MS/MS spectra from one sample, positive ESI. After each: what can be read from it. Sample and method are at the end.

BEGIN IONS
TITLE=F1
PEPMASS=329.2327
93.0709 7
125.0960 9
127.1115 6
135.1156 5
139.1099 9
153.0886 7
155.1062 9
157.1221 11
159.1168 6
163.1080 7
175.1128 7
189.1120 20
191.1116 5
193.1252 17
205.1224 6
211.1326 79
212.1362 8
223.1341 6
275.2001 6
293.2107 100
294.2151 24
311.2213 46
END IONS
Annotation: C18H33O5+; most likely C18H32O5 as [M+H]+. No structure assigned. tR 4.6 min.
Annotated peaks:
93.0709: C7H9+
125.0960: C8H13O+
127.1115: C8H15O+
135.1156: C10H15+
155.1062: C9H15O2+
157.1221: C9H17O2+
159.1168: C12H15+
175.1128: C12H15O+
189.1120: C9H17O4+
211.1326: C12H19O3+
275.2001: C18H27O2+ (loss of 3 H2O)
293.2107: C18H29O3+ (loss of 2 H2O)
311.2213: C18H31O4+ (loss of H2O)

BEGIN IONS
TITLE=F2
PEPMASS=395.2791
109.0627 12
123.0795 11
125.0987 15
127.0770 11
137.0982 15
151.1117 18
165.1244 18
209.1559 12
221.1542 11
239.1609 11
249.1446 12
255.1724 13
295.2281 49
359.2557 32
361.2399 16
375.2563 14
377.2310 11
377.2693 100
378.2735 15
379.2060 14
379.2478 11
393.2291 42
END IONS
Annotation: Tentative composition C23H39O5+. tR 4.7 min.

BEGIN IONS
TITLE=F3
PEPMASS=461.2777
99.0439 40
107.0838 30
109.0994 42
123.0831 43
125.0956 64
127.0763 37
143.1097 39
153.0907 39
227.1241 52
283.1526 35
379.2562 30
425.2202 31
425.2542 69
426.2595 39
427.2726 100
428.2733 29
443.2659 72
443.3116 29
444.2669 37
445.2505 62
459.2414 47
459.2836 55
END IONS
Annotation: Precursor loses H2O to 443.2659, 2 H2O to 425.2542. Small ions: 127.0763 C7H11O2+. tR 4.5 min.

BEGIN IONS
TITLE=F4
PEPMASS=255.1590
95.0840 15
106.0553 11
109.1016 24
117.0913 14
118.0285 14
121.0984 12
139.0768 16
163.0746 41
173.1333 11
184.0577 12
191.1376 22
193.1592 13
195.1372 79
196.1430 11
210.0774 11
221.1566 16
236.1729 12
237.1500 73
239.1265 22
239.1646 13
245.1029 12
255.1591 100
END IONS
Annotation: C14H23O4+; most likely C14H22O4 as [M+H]+. No structure assigned. tR 4.7 min.

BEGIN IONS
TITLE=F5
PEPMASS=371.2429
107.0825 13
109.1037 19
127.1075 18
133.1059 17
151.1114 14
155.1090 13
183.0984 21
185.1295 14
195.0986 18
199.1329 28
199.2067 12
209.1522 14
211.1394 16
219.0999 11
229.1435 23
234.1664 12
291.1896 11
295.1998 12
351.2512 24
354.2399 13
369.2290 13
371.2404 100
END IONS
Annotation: Tentative composition C20H35O6+. tR 4.6 min.

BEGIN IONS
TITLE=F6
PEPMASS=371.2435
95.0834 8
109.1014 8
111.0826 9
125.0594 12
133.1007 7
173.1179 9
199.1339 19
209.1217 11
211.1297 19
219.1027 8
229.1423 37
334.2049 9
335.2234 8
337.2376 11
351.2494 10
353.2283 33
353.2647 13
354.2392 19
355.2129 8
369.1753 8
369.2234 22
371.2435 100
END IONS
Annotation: Tentative composition C20H35O6+. tR 4.7 min.

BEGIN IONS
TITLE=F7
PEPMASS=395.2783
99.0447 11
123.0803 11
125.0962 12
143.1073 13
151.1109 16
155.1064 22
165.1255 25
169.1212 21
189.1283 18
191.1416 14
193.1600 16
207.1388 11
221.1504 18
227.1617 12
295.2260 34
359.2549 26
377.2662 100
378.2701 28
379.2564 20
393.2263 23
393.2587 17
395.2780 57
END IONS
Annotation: Tentative composition C23H39O5+. tR 4.7 min.
Annotated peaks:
99.0447: C5H7O2+
123.0803: C8H11O+
125.0962: C8H13O+
143.1073: C8H15O2+
151.1109: C10H15O+
155.1064: C9H15O2+
169.1212: C10H17O2+
189.1283: C13H17O+
191.1416: C13H19O+
193.1600: C13H21O+
207.1388: C13H19O2+
295.2260: C18H31O3+
359.2549: C23H35O3+ (loss of 2 H2O)
377.2662: C23H37O4+ (loss of H2O)
395.2780: precursor

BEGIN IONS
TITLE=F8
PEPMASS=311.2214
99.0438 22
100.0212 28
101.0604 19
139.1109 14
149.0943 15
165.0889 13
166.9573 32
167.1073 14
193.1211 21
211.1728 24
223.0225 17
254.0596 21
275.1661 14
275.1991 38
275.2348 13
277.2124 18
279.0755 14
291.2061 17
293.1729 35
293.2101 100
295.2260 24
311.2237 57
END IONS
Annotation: C18H31O4+; most likely C18H30O4 as [M+H]+. No structure assigned. tR 4.7 min.

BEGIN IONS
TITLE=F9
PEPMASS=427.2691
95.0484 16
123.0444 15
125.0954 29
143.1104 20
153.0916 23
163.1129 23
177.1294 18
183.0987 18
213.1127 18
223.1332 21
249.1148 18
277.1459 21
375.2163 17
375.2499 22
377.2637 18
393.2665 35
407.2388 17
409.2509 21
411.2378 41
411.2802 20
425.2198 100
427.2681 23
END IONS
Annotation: Unknown. tR 4.5 min.

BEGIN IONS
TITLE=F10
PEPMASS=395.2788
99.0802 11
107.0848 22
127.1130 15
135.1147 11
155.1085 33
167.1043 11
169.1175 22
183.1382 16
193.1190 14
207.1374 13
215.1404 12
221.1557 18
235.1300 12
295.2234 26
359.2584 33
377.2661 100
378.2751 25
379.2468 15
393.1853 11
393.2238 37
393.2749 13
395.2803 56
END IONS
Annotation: Tentative composition C23H39O5+. tR 4.7 min.

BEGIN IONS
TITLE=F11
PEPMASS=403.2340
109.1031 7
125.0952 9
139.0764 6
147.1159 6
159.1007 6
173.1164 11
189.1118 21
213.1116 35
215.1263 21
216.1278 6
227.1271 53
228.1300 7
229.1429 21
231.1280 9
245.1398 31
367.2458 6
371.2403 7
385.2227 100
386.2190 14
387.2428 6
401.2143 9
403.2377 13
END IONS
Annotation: C21H31N4O4+; most likely C21H30N4O4 as [M+H]+. No structure assigned. tR 4.6 min.
Annotated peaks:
125.0952: C8H13O+
139.0764: C8H11O2+
147.1159: C11H15+
159.1007: C8H15O3+
173.1164: C9H17O3+
189.1118: C9H17O4+
245.1398: C13H17N4O+
385.2227: C21H29N4O3+ (loss of H2O)
403.2377: precursor

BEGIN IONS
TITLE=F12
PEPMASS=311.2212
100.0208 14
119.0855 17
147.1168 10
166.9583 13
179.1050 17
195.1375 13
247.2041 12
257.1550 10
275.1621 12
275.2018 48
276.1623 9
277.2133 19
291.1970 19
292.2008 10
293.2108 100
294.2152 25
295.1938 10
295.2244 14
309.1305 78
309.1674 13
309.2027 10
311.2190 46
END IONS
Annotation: Ion formula C18H31O4+; adduct and structure open. tR 4.7 min.

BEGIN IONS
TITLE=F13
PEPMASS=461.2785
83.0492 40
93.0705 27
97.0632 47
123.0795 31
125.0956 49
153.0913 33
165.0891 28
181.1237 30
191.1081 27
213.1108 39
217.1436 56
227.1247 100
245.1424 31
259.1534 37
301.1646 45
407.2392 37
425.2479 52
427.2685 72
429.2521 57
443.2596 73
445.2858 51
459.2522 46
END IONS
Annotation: Precursor loses CH4O to 429.2521. Small ions: 93.0705 C7H9+. tR 4.4 min.

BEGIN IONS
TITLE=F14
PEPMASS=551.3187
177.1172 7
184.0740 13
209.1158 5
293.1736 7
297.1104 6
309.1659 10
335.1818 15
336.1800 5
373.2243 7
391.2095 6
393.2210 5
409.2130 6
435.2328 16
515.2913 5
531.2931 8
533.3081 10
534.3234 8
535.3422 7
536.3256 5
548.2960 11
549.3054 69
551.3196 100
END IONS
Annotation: Tentative composition C28H48NaO9+. tR 4.5 min.

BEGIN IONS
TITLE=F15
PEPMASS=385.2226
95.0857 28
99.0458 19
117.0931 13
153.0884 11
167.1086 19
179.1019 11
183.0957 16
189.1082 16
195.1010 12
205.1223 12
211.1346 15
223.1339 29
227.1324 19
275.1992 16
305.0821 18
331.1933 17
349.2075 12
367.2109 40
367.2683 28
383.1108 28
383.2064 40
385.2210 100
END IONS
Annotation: Tentative composition C20H33O7+. tR 4.5 min.

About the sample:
Species named by the depositors: Homo sapiens
Acquired on: maXis
Preparation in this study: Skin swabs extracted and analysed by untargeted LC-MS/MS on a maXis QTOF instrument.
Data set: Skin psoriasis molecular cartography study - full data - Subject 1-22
Tags: Skin, Psoriasis
Accession: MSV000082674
